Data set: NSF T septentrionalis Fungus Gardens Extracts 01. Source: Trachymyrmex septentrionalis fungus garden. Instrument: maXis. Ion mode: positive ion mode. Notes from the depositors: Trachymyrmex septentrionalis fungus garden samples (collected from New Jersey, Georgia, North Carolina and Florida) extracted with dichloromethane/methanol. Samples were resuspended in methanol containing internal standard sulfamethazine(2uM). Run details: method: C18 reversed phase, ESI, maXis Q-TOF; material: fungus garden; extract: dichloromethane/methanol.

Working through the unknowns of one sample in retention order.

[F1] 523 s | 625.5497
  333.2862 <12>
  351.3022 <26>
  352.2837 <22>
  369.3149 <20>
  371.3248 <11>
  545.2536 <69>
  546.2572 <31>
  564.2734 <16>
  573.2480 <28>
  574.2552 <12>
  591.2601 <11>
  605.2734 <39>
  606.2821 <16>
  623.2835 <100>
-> Composition C37H73N2O5+; not identified further. Some main peaks are unassigned, so the spectrum may be mixed.

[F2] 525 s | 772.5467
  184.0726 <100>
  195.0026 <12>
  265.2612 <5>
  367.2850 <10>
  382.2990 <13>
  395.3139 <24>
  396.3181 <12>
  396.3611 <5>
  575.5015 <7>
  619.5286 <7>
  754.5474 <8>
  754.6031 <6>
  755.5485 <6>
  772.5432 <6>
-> Probably PC 34:3;O, C42H78NO9P, as [M+H]+.
Fragment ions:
  772.5432 C42H79NO9P+ (precursor)
  619.5286 C39H71O5+
  575.5015 C37H67O4+
  396.3611 C28H46N+
  395.3139 C24H43O4+
  367.2850 C22H39O4+
  184.0726 C5H15NO4P+

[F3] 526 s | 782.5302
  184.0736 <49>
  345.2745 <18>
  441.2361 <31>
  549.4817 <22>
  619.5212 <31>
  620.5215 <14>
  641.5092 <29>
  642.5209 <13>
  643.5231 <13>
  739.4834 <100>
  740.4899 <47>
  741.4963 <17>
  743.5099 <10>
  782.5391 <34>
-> Ion formula probably C41H78NNaO9P+.
Fragment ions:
  782.5391 C41H78NNaO9P+ (precursor)
  641.5092 C39H70NaO5+
  441.2361 C21H39NaO6P+
  345.2745 C21H38NaO2+

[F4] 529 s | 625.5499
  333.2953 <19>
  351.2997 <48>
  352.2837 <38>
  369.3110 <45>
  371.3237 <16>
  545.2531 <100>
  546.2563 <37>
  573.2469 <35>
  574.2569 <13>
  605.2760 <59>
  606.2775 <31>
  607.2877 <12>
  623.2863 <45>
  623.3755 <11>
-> Composition C37H73N2O5+; not identified further. Some main peaks are unassigned, so the spectrum may be mixed.

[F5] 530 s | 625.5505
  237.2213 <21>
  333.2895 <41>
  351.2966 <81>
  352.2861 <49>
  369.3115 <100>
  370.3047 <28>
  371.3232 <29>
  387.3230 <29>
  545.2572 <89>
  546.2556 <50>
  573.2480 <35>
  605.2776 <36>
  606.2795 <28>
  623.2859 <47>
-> Tentatively CCCCCCCCCCCCCCCC(=O)OC(CCCCCCCCCCCCC)CC(=O)NC(CCCN)C(=O)O or a related isomer (C37H72N2O5, [M+H]+).

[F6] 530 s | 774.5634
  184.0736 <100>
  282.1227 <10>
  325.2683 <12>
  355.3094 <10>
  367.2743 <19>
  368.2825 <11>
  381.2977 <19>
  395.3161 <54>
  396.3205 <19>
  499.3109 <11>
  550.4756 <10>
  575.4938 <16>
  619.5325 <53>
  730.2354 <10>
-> Ion formula probably C42H81NO9P+. Class: Glycerophospholipids.
Fragment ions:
  395.3161 C24H43O4+
  381.2977 C23H41O4+
  184.0736 C5H15NO4P+

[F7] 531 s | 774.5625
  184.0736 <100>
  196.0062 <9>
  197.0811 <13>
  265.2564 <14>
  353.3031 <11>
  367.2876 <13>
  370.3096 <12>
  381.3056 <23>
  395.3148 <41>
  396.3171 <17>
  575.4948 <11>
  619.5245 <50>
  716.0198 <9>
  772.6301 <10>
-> Ion formula probably C42H81NO9P+. Class: Glycerophospholipids.
Fragment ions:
  395.3148 C24H43O4+
  370.3096 C25H40NO+
  367.2876 C25H37NO+•
  353.3031 C22H41O3+
  197.0811 C10H13O4+
  184.0736 C5H15NO4P+

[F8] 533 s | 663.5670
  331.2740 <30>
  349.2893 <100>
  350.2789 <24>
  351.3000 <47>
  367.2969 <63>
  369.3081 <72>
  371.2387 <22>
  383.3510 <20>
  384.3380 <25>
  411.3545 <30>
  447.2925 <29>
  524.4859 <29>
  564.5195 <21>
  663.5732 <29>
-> Ion formula probably C40H75N2O5+.

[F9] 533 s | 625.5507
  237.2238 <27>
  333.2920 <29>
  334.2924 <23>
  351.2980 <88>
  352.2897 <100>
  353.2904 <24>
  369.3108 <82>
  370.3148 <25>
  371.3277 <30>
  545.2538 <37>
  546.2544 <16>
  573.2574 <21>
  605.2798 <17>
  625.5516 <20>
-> Composition C37H73N2O5+; not identified further. A better scan would help confirm this.

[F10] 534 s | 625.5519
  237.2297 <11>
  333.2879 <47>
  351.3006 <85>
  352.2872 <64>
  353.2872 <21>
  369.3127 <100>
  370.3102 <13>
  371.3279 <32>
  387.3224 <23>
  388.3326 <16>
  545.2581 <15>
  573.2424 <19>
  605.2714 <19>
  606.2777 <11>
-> Composition C37H73N2O5+; not identified further. A better scan would help confirm this.

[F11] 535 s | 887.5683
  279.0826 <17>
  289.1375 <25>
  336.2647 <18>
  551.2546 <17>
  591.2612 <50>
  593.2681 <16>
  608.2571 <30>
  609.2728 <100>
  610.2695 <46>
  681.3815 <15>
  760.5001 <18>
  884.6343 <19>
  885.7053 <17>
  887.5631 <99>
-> Ion C55H75N4O6+, likely [M+H]+ of C55H74N4O6; structure open.
Fragment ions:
  887.5631 C55H75N4O6+ (precursor)
  681.3815 C46H51NO4+•
  609.2728 C35H37N4O6+
  591.2612 C35H35N4O5+
  551.2546 C34H35N2O5+
  336.2647 C19H34N3O2+
Ranked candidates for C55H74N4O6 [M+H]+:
  Bacteriochlorophyll B, CC=C1c2cc3[nH]c4c(c3C)C(=O)C(C(=O)OC)c4c3nc(cc4[nH]c(cc(n2)C1C)c(C(C)=O)c4C)C(C)C3CCC(=O)OCC=C(C)CCCC(C)CCCC(C)CCCC(C)C: 0.20
  C=Cc1c2[nH]c(c1C)C=C1NC(=C3c4[nH]c(c(C)c4C(=O)C3C(=O)OC)C=c3[nH]c(c(C=O)c3CC)=C2)C(CCC(=O)OCC=C(C)CCCC(C)CCCC(C)CCCC(C)C)C1C: 0.04
  other: 0.76

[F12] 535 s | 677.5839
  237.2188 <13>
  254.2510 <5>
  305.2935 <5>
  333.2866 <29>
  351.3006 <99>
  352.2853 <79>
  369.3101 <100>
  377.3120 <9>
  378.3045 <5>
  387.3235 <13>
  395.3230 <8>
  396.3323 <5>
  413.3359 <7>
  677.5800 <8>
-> Tentatively CCCCCC=CCC=CCCCCCCCCCC(=O)OC(CCCCCCCC)CCCCCCC(=O)NC(CCCN)C(=O)O or a related isomer (C41H76N2O5, [M+H]+).
Fragment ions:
  677.5800 C41H77N2O5+ (precursor)
  413.3359 C23H45N2O4+
  369.3101 C21H41N2O3+
  352.2853 C21H38NO3+
  351.3006 C21H39N2O2+
  305.2935 C20H37N2+
Ranked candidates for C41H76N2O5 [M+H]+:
  CCCCCC=CCC=CCCCCCCCCCC(=O)OC(CCCCCCCC)CCCCCCC(=O)NC(CCCN)C(=O)O: 0.17
  CCCCCC=CCC=CCCCCCCCCCC(=O)OC(CCCCCCC)CCCCCCCC(=O)NC(CCCN)C(=O)O (in silico): 0.03
  other: 0.80

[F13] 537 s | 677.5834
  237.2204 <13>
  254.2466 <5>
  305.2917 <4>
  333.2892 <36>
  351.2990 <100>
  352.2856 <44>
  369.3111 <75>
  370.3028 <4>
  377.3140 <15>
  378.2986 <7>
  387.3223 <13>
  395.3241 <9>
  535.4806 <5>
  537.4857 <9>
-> Tentatively CCCCCC=CCC=CCCCCCCCCCC(=O)OC(CCCCCCCC)CCCCCCC(=O)NC(CCCN)C(=O)O or a related isomer (C41H76N2O5, [M+H]+).
Fragment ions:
  537.4857 C34H65O4+
  535.4806 C33H63N2O3+
  387.3223 C21H43N2O4+
  378.2986 C23H40NO3+
  369.3111 C21H41N2O3+
  352.2856 C21H38NO3+
  351.2990 C21H39N2O2+
  333.2892 C21H37N2O+
  254.2466 C16H32NO+
  237.2204 C16H29O+
Ranked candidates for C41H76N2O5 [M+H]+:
  CCCCCC=CCC=CCCCCCCCCCC(=O)OC(CCCCCCCC)CCCCCCC(=O)NC(CCCN)C(=O)O: 0.17
  CCCCCC=CCC=CCCCCCCCCCC(=O)OC(CCCCCCC)CCCCCCCC(=O)NC(CCCN)C(=O)O (in silico): 0.03
  other: 0.80

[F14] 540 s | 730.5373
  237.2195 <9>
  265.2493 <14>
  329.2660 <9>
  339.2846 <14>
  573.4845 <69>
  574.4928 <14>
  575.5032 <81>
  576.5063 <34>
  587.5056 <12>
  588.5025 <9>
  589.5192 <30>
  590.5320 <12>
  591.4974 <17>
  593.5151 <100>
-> Ion formula probably C40H77NO8P+.
Fragment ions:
  593.5151 C37H69O5+
  591.4974 C37H67O5+
  589.5192 C38H69O4+
  587.5056 C38H67O4+
  575.5032 C37H67O4+
  574.4928 C33H69NO4P+
  573.4845 C37H65O4+

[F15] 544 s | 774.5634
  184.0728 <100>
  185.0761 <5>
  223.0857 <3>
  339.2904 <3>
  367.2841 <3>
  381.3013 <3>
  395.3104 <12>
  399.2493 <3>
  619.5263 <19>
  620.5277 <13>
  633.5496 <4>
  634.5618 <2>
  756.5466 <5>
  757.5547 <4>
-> Ion C42H81NO9P+, likely [M+H]+ of C42H80NO9P; structure open. Class: Glycerophospholipids.
Fragment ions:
  620.5277 C39H73O3P+•
  619.5263 C39H71O5+
  184.0728 C5H15NO4P+
